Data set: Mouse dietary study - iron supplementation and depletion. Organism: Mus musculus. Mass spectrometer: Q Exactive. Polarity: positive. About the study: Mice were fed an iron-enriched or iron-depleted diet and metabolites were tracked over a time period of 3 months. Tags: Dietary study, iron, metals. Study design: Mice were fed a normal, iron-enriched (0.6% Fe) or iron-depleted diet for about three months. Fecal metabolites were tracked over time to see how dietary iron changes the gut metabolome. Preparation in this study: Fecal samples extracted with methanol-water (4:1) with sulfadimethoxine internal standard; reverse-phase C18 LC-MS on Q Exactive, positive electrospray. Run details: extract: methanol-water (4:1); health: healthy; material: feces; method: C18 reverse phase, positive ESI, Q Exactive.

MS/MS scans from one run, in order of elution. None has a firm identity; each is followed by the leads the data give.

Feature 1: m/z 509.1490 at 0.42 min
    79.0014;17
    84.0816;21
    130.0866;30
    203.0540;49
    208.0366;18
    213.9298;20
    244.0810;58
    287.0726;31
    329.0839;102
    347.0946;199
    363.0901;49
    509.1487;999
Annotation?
Fragments with one fitting formula: 130.0866 C6H12NO2+, 84.0816 C5H10N+. Candidate ion formulas, none certain: C19H26N4NaO11+, score 0.14. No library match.

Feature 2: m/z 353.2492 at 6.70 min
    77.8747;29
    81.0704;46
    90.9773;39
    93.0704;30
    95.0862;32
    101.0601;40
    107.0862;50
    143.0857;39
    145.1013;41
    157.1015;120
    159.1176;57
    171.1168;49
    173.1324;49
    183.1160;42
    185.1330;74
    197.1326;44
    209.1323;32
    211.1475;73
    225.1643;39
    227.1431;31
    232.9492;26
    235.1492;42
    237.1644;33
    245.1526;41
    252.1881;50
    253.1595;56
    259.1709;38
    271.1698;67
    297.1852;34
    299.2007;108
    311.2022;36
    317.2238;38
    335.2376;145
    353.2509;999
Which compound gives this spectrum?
Mass differences fit C3H6 to 311.2022. Candidate ion formulas, none certain: C24H33O2+, score 0.80. Under C24H33O2+: peaks explained: 335.2376 C24H31O+, 311.2022 C21H27O2+, 299.2007 C20H27O2+, 297.1852 C20H25O2+, 271.1698 C18H23O2+, 259.1709 C17H23O2+, 253.1595 C18H21O+, 237.1644 C18H21+, 235.1492 C18H19+, 227.1431 C16H19O+, 225.1643 C17H21+, 209.1323 C16H17+, 197.1326 C15H17+, 185.1330 C14H17+, 173.1324 C13H17+, 171.1168 C13H15+, 159.1176 C12H15+, 157.1015 C12H13+, 145.1013 C11H13+, 143.0857 C11H11+, 107.0862 C8H11+, 101.0601 C5H9O2+, 95.0862 C7H11+, 93.0704 C7H9+, 81.0704 C6H9+. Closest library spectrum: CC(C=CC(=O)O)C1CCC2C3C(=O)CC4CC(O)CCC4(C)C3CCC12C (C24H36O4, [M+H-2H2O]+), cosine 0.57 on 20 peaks; too weak to name it. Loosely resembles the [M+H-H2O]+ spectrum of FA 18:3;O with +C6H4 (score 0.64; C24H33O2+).

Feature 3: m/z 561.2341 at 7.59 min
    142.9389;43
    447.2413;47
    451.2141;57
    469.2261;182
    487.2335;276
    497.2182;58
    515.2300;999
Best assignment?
Mass differences fit CH2O2 to 515.2300, C2H2O3 to 487.2335. Candidate ion formulas, none certain: C30H41O6S2+, score 0.12; C30H33N4O7+, score 0.11. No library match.

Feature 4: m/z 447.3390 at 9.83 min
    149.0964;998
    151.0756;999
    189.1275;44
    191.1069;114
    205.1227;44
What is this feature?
Fragments with one fitting formula: 149.0964 C10H13O+. Candidate ion formulas, none certain: C28H48O2P+, score 0.20. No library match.

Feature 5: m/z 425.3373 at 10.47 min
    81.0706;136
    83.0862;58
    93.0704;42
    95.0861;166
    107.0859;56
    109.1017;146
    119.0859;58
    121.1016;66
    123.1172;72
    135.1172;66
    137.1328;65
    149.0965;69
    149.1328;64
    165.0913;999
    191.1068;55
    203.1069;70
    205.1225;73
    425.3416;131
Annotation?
Fragments with one fitting formula: 149.1328 C11H17+, 149.0965 C10H13O+, 137.1328 C10H17+, 135.1172 C10H15+, 123.1172 C9H15+, 121.1016 C9H13+, 119.0859 C9H11+, 109.1017 C8H13+, 107.0859 C8H11+, 95.0861 C7H11+, 83.0862 C6H11+, 81.0706 C6H9+. No formula scored well. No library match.

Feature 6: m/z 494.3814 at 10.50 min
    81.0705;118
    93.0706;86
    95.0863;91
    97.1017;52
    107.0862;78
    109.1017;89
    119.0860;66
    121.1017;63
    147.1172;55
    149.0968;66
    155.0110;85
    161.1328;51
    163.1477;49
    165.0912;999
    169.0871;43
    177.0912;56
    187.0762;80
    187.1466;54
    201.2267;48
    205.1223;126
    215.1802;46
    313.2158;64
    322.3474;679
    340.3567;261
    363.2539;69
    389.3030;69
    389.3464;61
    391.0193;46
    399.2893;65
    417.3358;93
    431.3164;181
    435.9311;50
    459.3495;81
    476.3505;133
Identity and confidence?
Best ion formula, uncertain: C29H52NO5+.
Peak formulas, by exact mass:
  m/z 81.0705 C6H9+
  m/z 93.0706 C7H9+
  m/z 95.0863 C7H11+
  m/z 97.1017 C7H13+
  m/z 107.0862 C8H11+
  m/z 109.1017 C8H13+
  m/z 119.0860 C9H11+
  m/z 121.1017 C9H13+
  m/z 147.1172 C11H15+
  m/z 149.0968 C10H13O+
  m/z 161.1328 C12H17+
  m/z 163.1477 C12H19+
  m/z 165.0912 C10H13O2+
  m/z 169.0871 C9H13O3+
  m/z 177.0912 C11H13O2+
  m/z 187.0762 C12H11O2+
  m/z 205.1223 C13H17O2+
  m/z 215.1802 C16H23+
  m/z 322.3474 C22H44N+
  m/z 363.2539 C22H35O4+
  m/z 399.2893 C26H39O3+ (loss of C3H13NO2)
  m/z 417.3358 C27H45O3+ (loss of C2H7NO2)
  m/z 431.3164 C27H43O4+ (loss of C2H9NO)
  m/z 459.3495 C29H47O4+ (loss of H2O + NH3)
  m/z 476.3505 C29H48O5+•

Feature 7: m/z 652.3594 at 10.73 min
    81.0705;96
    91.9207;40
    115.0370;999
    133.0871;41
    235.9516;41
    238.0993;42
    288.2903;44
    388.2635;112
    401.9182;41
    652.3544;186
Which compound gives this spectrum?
Fragments with one fitting formula: 81.0705 C6H9+. Candidate ion formulas, none certain: C32H56NNaO9P+, score 0.38. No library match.

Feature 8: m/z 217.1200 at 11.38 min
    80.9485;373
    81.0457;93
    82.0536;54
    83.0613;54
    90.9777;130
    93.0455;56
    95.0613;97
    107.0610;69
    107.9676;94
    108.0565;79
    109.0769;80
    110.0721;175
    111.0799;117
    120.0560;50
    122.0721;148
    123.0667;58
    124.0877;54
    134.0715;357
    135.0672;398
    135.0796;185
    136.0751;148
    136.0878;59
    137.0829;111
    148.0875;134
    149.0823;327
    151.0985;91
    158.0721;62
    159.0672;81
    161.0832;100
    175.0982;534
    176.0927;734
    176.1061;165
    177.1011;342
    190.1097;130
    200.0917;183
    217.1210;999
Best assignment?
Best ion formula, uncertain: C10H13N6+. This spectrum alone may not be enough to confirm it.
Peak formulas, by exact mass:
  m/z 81.0457 C4H5N2+
  m/z 83.0613 C4H7N2+
  m/z 93.0455 C5H5N2+
  m/z 95.0613 C5H7N2+
  m/z 107.0610 C6H7N2+
  m/z 108.0565 C5H6N3+
  m/z 109.0769 C6H9N2+
  m/z 110.0721 C5H8N3+
  m/z 120.0560 C6H6N3+ (loss of C4H7N3)
  m/z 122.0721 C6H8N3+ (loss of C4H5N3)
  m/z 123.0667 C5H7N4+ (loss of C5H6N2)
  m/z 124.0877 C6H10N3+ (loss of C4H3N3)
  m/z 134.0715 C7H8N3+ (loss of C3H5N3)
  m/z 135.0672 C6H7N4+ (loss of C4H6N2)
  m/z 135.0796 C7H9N3+•
  m/z 136.0751 C6H8N4+•
  m/z 136.0878 C7H10N3+ (loss of C3H3N3)
  m/z 137.0829 C6H9N4+ (loss of C4H4N2)
  m/z 148.0875 C8H10N3+ (loss of C2H3N3)
  m/z 149.0823 C7H9N4+ (loss of C3H4N2)
  m/z 151.0985 C7H11N4+ (loss of C3H2N2)
  m/z 158.0721 C9H8N3+ (loss of CH5N3)
  m/z 159.0672 C8H7N4+ (loss of C2H6N2)
  m/z 161.0832 C8H9N4+ (loss of C2H4N2)
  m/z 175.0982 C9H11N4+ (loss of CH2N2)
  m/z 176.0927 C8H10N5+ (loss of C2H3N)
  m/z 176.1061 C9H12N4+•
  m/z 177.1011 C8H11N5+•
  m/z 190.1097 C9H12N5+ (loss of HCN)
  m/z 217.1210 precursor

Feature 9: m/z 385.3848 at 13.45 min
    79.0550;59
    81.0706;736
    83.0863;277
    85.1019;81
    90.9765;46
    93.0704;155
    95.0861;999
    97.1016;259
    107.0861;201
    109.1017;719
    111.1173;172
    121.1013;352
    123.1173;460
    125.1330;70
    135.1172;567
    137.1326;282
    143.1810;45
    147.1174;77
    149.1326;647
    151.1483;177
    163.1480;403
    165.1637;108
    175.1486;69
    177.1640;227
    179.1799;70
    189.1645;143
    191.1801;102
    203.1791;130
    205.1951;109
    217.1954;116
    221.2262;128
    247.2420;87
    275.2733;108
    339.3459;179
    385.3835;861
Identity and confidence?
Best ion formula, uncertain: C28H49+.
Peak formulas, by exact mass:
  m/z 79.0550 C6H7+
  m/z 81.0706 C6H9+
  m/z 83.0863 C6H11+
  m/z 85.1019 C6H13+
  m/z 93.0704 C7H9+
  m/z 95.0861 C7H11+
  m/z 97.1016 C7H13+
  m/z 107.0861 C8H11+
  m/z 109.1017 C8H13+
  m/z 111.1173 C8H15+
  m/z 121.1013 C9H13+
  m/z 123.1173 C9H15+
  m/z 125.1330 C9H17+
  m/z 135.1172 C10H15+
  m/z 137.1326 C10H17+
  m/z 147.1174 C11H15+
  m/z 149.1326 C11H17+
  m/z 151.1483 C11H19+
  m/z 163.1480 C12H19+
  m/z 165.1637 C12H21+
  m/z 175.1486 C13H19+
  m/z 177.1640 C13H21+
  m/z 179.1799 C13H23+
  m/z 189.1645 C14H21+
  m/z 191.1801 C14H23+
  m/z 203.1791 C15H23+
  m/z 205.1951 C15H25+
  m/z 217.1954 C16H25+
  m/z 221.2262 C16H29+
  m/z 247.2420 C18H31+
  m/z 275.2733 C20H35+
  m/z 385.3835 precursor
Chance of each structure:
  0.27 Campestanol, CC(C)C(C)CCC(C)C1CCC2C3CCC4CC(O)CCC4(C)C3CCC12C as [M+H-H2O]+
  0.07 CC(CCCC(C)(C)C)C1CCC2C3CCC4CC(O)CCC4(C)C3CCC12C as [M+H-H2O]+
  0.03 CC(C)CCCC(C)C1CCC2C3CCC4(C)C=CCCC4(C)C3CCC12C as [M+H]+
  0.63 something else
